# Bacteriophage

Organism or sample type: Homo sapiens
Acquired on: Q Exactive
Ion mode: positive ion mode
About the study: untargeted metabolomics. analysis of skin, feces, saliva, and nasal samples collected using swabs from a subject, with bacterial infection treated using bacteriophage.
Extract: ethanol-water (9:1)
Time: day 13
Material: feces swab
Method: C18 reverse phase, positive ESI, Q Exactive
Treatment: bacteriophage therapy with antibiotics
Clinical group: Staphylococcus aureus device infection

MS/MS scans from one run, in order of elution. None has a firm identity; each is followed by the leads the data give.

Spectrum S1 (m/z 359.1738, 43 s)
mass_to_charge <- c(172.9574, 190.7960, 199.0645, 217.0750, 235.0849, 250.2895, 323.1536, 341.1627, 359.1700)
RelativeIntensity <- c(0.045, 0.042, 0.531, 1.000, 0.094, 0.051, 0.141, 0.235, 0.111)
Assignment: Neutral losses: H2O to 341.1627, 2 H2O to 323.1536.

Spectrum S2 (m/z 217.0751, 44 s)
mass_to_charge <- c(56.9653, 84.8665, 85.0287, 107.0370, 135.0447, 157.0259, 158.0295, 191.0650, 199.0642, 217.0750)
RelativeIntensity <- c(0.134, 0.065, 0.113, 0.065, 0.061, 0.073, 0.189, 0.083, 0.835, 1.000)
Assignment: Neutral losses: H2O to 199.0642. Small ions: 85.0287 C4H5O2+.

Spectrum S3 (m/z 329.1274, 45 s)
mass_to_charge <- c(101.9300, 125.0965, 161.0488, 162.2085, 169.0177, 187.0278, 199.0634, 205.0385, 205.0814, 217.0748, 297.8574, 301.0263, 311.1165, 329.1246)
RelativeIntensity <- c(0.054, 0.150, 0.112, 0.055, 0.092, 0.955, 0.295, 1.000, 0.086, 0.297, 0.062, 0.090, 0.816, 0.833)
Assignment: Neutral losses: H2O to 311.1165. Small ions: 125.0965 C8H13O+.
